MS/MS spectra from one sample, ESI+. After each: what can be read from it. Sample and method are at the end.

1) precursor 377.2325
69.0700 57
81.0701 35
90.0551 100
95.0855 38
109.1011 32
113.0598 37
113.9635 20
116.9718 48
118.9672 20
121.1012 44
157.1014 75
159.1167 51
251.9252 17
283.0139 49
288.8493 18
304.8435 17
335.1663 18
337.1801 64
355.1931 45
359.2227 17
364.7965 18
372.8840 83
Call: C22H33O5+; most likely C22H32O5 as [M+H]+. No structure assigned. Observed at 0.2 min.

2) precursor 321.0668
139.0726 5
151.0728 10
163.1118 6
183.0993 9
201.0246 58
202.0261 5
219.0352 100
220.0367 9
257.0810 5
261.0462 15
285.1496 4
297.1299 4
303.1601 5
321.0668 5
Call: Formula candidates: C16H14N2NaO2S+ 0.12. Neutral losses: C2H4O2 to 261.0462. Observed at 0.3 min.

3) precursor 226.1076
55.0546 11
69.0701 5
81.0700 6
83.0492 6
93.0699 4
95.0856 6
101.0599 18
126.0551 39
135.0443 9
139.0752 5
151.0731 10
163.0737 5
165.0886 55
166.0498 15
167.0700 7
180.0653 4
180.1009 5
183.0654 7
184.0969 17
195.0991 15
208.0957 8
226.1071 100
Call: C11H16NO4+; most likely C11H15NO4 as [M+H]+. No structure assigned. Observed at 0.7 min.
Peaks:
55.0546 = C4H7+
69.0701 = C5H9+
81.0700 = C6H9+
83.0492 = C5H7O+
93.0699 = C7H9+
95.0856 = C7H11+
101.0599 = C5H9O2+
126.0551 = C6H8NO2+
135.0443 = C8H7O2+ (loss of C3H9NO2)
139.0752 = C8H11O2+ (loss of C3H5NO2)
166.0498 = C8H8NO3+ (loss of C3H8O)
167.0700 = C9H11O3+ (loss of C2H5NO)
180.0653 = C9H10NO3+ (loss of C2H6O)
183.0654 = C9H11O4+ (loss of C2H5N)
184.0969 = C9H14NO3+ (loss of C2H2O)
226.1071 = precursor

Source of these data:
Species: Alternaria
Mass spectrometer: Q Exactive
Study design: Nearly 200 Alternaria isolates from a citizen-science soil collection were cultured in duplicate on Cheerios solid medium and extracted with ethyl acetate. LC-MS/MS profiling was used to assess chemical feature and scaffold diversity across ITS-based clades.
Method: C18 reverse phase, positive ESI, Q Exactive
Extract: ethyl acetate
Material: fungal culture extract
Time: 3 weeks
Data set: Chemical and Genetic Fungal Diversity
